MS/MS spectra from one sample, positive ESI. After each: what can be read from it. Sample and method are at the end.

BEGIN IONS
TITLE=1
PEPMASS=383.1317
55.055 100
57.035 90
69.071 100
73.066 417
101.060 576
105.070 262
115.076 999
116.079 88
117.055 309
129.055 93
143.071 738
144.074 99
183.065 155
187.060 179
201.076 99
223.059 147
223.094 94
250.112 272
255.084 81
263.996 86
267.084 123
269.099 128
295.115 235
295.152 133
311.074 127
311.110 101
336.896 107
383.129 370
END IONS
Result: Fragments with one fitting formula: 117.055 C5H9O3+, 105.070 C8H9+, 101.060 C5H9O2+, 73.066 C4H9O+, 69.071 C5H9+, 57.035 C3H5O+, 55.055 C4H7+. Candidate ion formulas, none certain: C16H24NaO9+, score 0.21. Retention time: 7.0 min.

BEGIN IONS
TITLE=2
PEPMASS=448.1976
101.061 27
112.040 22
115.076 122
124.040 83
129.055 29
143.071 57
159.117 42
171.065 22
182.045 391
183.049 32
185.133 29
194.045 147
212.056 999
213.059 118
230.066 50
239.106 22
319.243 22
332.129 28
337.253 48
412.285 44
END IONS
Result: Candidate ion formulas, none certain: C23H30NO8+, score 0.36. Retention time: 7.0 min.

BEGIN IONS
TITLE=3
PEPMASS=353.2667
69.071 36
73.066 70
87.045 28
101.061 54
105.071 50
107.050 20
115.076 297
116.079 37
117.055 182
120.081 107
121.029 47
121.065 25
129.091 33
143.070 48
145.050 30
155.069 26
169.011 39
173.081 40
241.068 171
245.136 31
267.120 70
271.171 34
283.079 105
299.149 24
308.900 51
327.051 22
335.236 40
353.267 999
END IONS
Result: Fragments with one fitting formula: 120.081 C8H10N+, 117.055 C5H9O3+, 107.050 C7H7O+, 105.071 C8H9+, 101.061 C5H9O2+, 87.045 C4H7O2+, 73.066 C4H9O+, 69.071 C5H9+. Commonly read as 120.081 (phenylalanine immonium), though other structures fit. Retention time: 7.0 min.

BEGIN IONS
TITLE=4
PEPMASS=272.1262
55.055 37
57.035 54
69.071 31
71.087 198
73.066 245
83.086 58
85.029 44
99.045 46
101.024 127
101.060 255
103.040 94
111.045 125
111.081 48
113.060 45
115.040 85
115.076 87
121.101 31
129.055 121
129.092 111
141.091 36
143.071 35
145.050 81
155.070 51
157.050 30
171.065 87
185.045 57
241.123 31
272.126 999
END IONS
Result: C14H19NNaO3+; most likely C14H19NO3 as [M+Na]+. No structure assigned. Another ion of the same compound would help confirm this. Retention time: 7.0 min.
Peak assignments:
272.126: C14H19NNaO3+ (precursor)
185.045: C9H8NNaO2+•
171.065: C9H10NNaO+•
157.050: C8H8NNaO+•
155.070: C8H11O3+ (loss of C6H8NNa)
145.050: C7H8NNaO+•
141.091: C8H13O2+ (loss of C6H6NNaO)
129.092: C7H13O2+ (loss of C7H6NNaO)
129.055: C6H9O3+ (loss of C8H10NNa)
121.101: C9H13+ (loss of C5H6NNaO3)
115.076: C6H11O2+ (loss of C8H8NNaO)
115.040: C5H7O3+ (loss of C9H12NNa)
113.060: C6H9O2+ (loss of C8H10NNaO)
111.081: C7H11O+ (loss of C7H8NNaO2)
111.045: C6H7O2+ (loss of C8H12NNaO)
103.040: C4H7O3+ (loss of C10H12NNa)
101.060: C5H9O2+ (loss of C9H10NNaO)
101.024: C4H5O3+ (loss of C10H14NNa)
99.045: C5H7O2+ (loss of C9H12NNaO)
85.029: C4H5O2+ (loss of C10H14NNaO)
83.086: C6H11+ (loss of C8H8NNaO3)
73.066: C4H9O+ (loss of C10H10NNaO2)
71.087: C5H11+
69.071: C5H9+
57.035: C3H5O+
55.055: C4H7+

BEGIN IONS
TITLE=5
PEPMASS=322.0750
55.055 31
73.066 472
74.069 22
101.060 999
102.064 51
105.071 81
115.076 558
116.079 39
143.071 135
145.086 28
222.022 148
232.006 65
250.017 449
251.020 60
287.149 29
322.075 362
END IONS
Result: Candidate ion formulas, none certain: C15H16NO5S+, score 0.75. The first would be C15H15NO5S as [M+H]+. If C15H16NO5S+: assigned ions: 250.017 C11H8NO4S+, 232.006 C11H6NO3S+, 222.022 C10H8NO3S+, 115.076 C6H11O2+, 105.071 C8H9+, 101.060 C5H9O2+, 73.066 C4H9O+. Retention time: 7.0 min.

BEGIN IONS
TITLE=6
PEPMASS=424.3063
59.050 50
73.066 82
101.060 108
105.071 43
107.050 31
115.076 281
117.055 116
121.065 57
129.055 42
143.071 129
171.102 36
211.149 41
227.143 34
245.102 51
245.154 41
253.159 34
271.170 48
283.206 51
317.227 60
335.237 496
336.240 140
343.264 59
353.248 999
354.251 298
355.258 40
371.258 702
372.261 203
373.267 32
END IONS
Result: Likely 3-Dehydrocholic acid, CC(CCC(=O)O)C1CCC2C3C(O)CC4CC(=O)CCC4(C)C3CC(O)C12C or a close isomer (C24H38O5, [M+NH4]+). Class: Steroids and steroid derivatives. Retention time: 7.0 min.
Structure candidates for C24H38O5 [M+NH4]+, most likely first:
3-Dehydrocholic acid, CC(CCC(=O)O)C1CCC2C3C(O)CC4CC(=O)CCC4(C)C3CC(O)C12C 0.18
other 0.82
Peak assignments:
371.258: C24H35O3+ (loss of 2 H2O + NH3)
353.248: C24H33O2+ (loss of H9NO3)
343.264: C23H35O2+ (loss of CH7NO3)
335.237: C24H31O+ (loss of H11NO4)
211.149: C16H19+
129.055: C6H9O3+
121.065: C8H9O+
117.055: C5H9O3+
115.076: C6H11O2+
105.071: C8H9+
101.060: C5H9O2+
73.066: C4H9O+
59.050: C3H7O+

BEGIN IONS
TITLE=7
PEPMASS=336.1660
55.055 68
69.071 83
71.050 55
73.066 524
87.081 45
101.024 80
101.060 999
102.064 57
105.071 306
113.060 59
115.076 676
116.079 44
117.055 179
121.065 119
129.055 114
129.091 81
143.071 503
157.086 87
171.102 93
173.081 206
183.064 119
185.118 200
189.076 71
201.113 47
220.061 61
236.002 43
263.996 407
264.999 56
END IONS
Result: Candidate ion formulas, none certain: C14H26NO8+, score 0.58. The first would be C14H22O8 as [M+NH4]+. If C14H26NO8+: assigned ions: 220.061 C11H10NO4+, 201.113 C10H17O4+, 189.076 C8H13O5+, 185.118 C10H17O3+, 173.081 C8H13O4+, 171.102 C9H15O3+, 157.086 C8H13O3+, 129.091 C7H13O2+, 129.055 C6H9O3+, 121.065 C8H9O+, 117.055 C5H9O3+, 115.076 C6H11O2+, 113.060 C6H9O2+, 105.071 C8H9+, 101.060 C5H9O2+, 101.024 C4H5O3+, 87.081 C5H11O+, 73.066 C4H9O+, 71.050 C4H7O+, 69.071 C5H9+, 55.055 C4H7+. Retention time: 7.0 min.

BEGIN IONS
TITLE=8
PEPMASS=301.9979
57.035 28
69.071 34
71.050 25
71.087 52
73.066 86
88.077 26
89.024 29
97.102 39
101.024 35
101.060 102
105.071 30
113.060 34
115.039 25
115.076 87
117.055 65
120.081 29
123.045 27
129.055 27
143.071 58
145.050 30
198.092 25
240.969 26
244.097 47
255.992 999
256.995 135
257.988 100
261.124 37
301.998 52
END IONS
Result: C12H10Cl2NO4+; most likely C12H9Cl2NO4 as [M+H]+. No structure assigned. Retention time: 7.1 min.
Peak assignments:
301.998: C12H10Cl2NO4+ (precursor)
255.992: C11H8Cl2NO2+ (loss of CH2O2)

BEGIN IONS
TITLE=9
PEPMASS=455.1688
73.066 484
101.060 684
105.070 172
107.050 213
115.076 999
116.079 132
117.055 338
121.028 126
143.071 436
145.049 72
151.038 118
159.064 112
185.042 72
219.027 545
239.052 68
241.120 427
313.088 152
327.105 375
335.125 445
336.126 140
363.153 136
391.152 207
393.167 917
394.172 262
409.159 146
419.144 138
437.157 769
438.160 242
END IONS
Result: Best ion formula, uncertain: C23H28NaO8+. Retention time: 7.1 min.
Peak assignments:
437.157: C23H26NaO7+ (loss of H2O)
393.167: C22H26NaO5+ (loss of CH2O3)
391.152: C22H24NaO5+ (loss of CH2O2 + H2O)
335.125: C19H20NaO4+ (loss of C4H8O4)
313.088: C21H13O3+ (loss of C2H15NaO5)
241.120: C14H18NaO2+
219.027: C9H8NaO5+
185.042: C6H10NaO5+
159.064: C5H12NaO4+
151.038: C6H8NaO3+
121.028: C7H5O2+
117.055: C5H9O3+
115.076: C6H11O2+
107.050: C7H7O+
105.070: C8H9+
101.060: C5H9O2+
73.066: C4H9O+

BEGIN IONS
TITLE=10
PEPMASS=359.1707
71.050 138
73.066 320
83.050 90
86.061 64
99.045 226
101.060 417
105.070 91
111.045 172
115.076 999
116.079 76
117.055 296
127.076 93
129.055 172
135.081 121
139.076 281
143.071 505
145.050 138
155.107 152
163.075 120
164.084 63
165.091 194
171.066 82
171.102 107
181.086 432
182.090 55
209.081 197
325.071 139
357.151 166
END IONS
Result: Candidate ion formulas, none certain: C17H27O8+, score 0.55. The first would be C17H26O8 as [M+H]+. If C17H27O8+: main product ions: 209.081 C11H13O4+, 181.086 C10H13O3+, 171.102 C9H15O3+, 171.066 C8H11O4+, 165.091 C10H13O2+, 163.075 C10H11O2+, 155.107 C9H15O2+, 145.050 C6H9O4+, 139.076 C8H11O2+, 135.081 C9H11O+, 129.055 C6H9O3+, 127.076 C7H11O2+, 117.055 C5H9O3+, 115.076 C6H11O2+, 111.045 C6H7O2+, 105.070 C8H9+, 101.060 C5H9O2+, 99.045 C5H7O2+, 83.050 C5H7O+, 73.066 C4H9O+, 71.050 C4H7O+. Retention time: 7.1 min.

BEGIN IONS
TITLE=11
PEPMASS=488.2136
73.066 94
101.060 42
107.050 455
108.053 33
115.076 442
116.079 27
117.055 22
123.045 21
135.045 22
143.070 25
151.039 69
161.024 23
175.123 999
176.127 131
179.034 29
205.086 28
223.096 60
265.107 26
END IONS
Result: Best ion formula, uncertain: C22H34NO11+. Another ion of the same compound would help confirm this. Retention time: 7.1 min.

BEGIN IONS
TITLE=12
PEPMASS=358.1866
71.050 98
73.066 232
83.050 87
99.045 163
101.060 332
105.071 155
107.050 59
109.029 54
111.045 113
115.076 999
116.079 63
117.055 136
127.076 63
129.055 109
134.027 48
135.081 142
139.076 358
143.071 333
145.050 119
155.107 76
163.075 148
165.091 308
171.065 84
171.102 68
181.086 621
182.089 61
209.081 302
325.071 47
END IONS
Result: Candidate ion formulas, none certain: C17H28NO7+, score 0.73. The first would be C17H24O7 as [M+NH4]+. If C17H28NO7+: peaks explained: 209.081 C11H13O4+, 181.086 C10H13O3+, 171.102 C9H15O3+, 171.065 C8H11O4+, 165.091 C10H13O2+, 163.075 C10H11O2+, 155.107 C9H15O2+, 145.050 C6H9O4+, 139.076 C8H11O2+, 135.081 C9H11O+, 129.055 C6H9O3+, 127.076 C7H11O2+, 117.055 C5H9O3+, 115.076 C6H11O2+, 111.045 C6H7O2+, 109.029 C6H5O2+, 107.050 C7H7O+, 105.071 C8H9+, 101.060 C5H9O2+, 99.045 C5H7O2+, 83.050 C5H7O+, 73.066 C4H9O+, 71.050 C4H7O+. Retention time: 7.1 min.

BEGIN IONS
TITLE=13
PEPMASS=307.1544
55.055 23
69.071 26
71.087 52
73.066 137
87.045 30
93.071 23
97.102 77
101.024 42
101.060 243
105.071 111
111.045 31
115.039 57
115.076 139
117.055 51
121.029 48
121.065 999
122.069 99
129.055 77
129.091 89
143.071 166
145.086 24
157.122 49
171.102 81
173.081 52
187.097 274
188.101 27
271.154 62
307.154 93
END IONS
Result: C17H23O5+; most likely C17H22O5 as [M+H]+. No structure assigned. Retention time: 7.2 min.
Peak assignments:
307.154: C17H23O5+ (precursor)
187.097: C9H15O4+ (loss of C8H8O)
173.081: C8H13O4+ (loss of C9H10O)
171.102: C9H15O3+ (loss of C8H8O2)
157.122: C9H17O2+ (loss of C8H6O3)
129.091: C7H13O2+ (loss of C10H10O3)
129.055: C6H9O3+ (loss of C11H14O2)
121.065: C8H9O+ (loss of C9H14O4)
121.029: C7H5O2+ (loss of C10H18O3)
117.055: C5H9O3+ (loss of C12H14O2)
115.076: C6H11O2+ (loss of C11H12O3)
115.039: C5H7O3+ (loss of C12H16O2)
105.071: C8H9+
101.060: C5H9O2+
101.024: C4H5O3+
97.102: C7H13+
73.066: C4H9O+
71.087: C5H11+

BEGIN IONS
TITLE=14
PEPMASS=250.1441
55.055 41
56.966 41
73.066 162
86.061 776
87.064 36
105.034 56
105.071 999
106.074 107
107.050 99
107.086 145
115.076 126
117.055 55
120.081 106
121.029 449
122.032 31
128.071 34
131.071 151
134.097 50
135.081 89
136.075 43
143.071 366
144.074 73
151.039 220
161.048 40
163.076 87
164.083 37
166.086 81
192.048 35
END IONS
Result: Best ion formula, uncertain: C14H20NO3+. Retention time: 7.2 min.
Peak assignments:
166.086: C9H12NO2+ (loss of C5H8O)
163.076: C10H11O2+ (loss of C4H9NO)
151.039: C8H7O3+ (loss of C6H13N)
136.075: C8H10NO+ (loss of C6H10O2)
135.081: C9H11O+ (loss of C5H9NO2)
134.097: C9H12N+ (loss of C5H8O3)
131.071: C6H11O3+ (loss of C8H9N)
121.029: C7H5O2+ (loss of C7H15NO)
120.081: C8H10N+ (loss of C6H10O3)
117.055: C5H9O3+ (loss of C9H11N)
115.076: C6H11O2+ (loss of C8H9NO)
107.086: C8H11+ (loss of C6H9NO3)
107.050: C7H7O+ (loss of C7H13NO2)
105.071: C8H9+ (loss of C6H11NO3)
105.034: C7H5O+ (loss of C7H15NO2)
86.061: C4H8NO+ (loss of C10H12O2)
73.066: C4H9O+ (loss of C10H11NO2)
55.055: C4H7+ (loss of C10H13NO3)

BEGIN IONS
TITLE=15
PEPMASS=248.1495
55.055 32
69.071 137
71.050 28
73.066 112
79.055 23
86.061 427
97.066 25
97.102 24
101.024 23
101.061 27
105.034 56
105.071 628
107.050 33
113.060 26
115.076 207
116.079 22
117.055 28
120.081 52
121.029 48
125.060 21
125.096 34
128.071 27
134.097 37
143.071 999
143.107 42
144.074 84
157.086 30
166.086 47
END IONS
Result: Best ion formula, uncertain: C11H22NO5+. Retention time: 7.2 min.
Peak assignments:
166.086: C9H12NO2+ (loss of C2H10O3)
143.107: C8H15O2+ (loss of C3H7NO3)
121.029: C7H5O2+ (loss of C4H17NO3)
115.076: C6H11O2+ (loss of C5H11NO3)
105.071: C8H9+ (loss of C3H13NO5)
105.034: C7H5O+ (loss of C4H17NO4)
73.066: C4H9O+ (loss of C7H13NO4)
69.071: C5H9+ (loss of C6H13NO5)

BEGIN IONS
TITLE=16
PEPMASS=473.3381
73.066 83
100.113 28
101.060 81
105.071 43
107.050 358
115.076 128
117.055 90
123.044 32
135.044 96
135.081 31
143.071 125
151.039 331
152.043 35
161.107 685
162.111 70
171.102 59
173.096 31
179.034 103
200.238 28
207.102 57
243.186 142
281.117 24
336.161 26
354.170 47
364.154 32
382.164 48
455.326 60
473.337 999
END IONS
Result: Candidate ion formulas, none certain: C28H45N2O4+, score 0.61. If C28H45N2O4+: fragments: 455.326 C28H43N2O3+, 243.186 C16H23N2+, 207.102 C12H15O3+, 200.238 C13H30N+, 179.034 C9H7O4+, 173.096 C12H13O+, 171.102 C9H15O3+, 161.107 C10H13N2+, 151.039 C8H7O3+, 135.081 C9H11O+, 135.044 C8H7O2+, 123.044 C7H7O2+, 117.055 C5H9O3+, 115.076 C6H11O2+, 107.050 C7H7O+, 105.071 C8H9+, 101.060 C5H9O2+, 100.113 C6H14N+, 73.066 C4H9O+. Retention time: 7.2 min.

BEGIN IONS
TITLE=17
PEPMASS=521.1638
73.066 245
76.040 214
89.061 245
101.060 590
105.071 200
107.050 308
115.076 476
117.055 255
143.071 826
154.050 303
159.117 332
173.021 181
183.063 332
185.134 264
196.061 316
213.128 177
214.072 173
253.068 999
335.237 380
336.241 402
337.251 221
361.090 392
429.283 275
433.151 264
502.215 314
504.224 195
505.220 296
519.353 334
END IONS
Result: Fragments with one fitting formula: 159.117 C12H15+, 117.055 C5H9O3+, 105.071 C8H9+, 89.061 C4H9O2+, 76.040 C2H6NO2+, 73.066 C4H9O+. Commonly read as 89.061 (polyethylene glycol unit), though other structures fit. Retention time: 7.2 min.

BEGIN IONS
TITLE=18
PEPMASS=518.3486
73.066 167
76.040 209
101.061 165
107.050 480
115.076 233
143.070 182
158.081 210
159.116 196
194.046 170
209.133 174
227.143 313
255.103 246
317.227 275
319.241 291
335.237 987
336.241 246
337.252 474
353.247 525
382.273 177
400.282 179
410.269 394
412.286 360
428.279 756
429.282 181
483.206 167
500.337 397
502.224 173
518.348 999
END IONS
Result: Fragments with one fitting formula: 101.061 C5H9O2+, 76.040 C2H6NO2+, 73.066 C4H9O+. Retention time: 7.2 min.

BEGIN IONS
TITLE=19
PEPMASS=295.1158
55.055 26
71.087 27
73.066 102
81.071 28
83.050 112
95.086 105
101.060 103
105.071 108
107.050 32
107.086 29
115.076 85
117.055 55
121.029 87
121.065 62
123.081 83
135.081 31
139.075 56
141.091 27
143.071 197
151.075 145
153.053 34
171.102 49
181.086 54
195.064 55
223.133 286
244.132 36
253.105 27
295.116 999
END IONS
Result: C13H20NaO6+; most likely C13H20O6 as [M+Na]+. No structure assigned. Another ion of the same compound would help confirm this. Retention time: 7.2 min.
Peak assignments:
295.116: C13H20NaO6+ (precursor)
253.105: C11H18NaO5+ (loss of C2H2O)
195.064: C8H12NaO4+ (loss of C5H8O2)
181.086: C10H13O3+ (loss of C3H7NaO3)
171.102: C9H15O3+ (loss of C4H5NaO3)
153.053: C6H10NaO3+ (loss of C7H10O3)
151.075: C9H11O2+ (loss of C4H9NaO4)
141.091: C8H13O2+ (loss of C5H7NaO4)
139.075: C8H11O2+ (loss of C5H9NaO4)
135.081: C9H11O+ (loss of C4H9NaO5)
123.081: C8H11O+ (loss of C5H9NaO5)
121.065: C8H9O+ (loss of C5H11NaO5)
121.029: C7H5O2+ (loss of C6H15NaO4)
117.055: C5H9O3+ (loss of C8H11NaO3)
115.076: C6H11O2+ (loss of C7H9NaO4)
107.086: C8H11+ (loss of C5H9NaO6)
107.050: C7H7O+ (loss of C6H13NaO5)
105.071: C8H9+ (loss of C5H11NaO6)
101.060: C5H9O2+ (loss of C8H11NaO4)
95.086: C7H11+
83.050: C5H7O+
81.071: C6H9+
73.066: C4H9O+
71.087: C5H11+
55.055: C4H7+

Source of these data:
Organism: Fusarium fujikuroi
Mass spectrometer: Q Exactive
Run details: medium: high-nitrogen ICI medium (60 mM NH4NO3); material: culture extract; treatment: conditioned medium of R. solanacearum ΔrmyA mutant (no ralsolamycin)
Data set: Fusarium
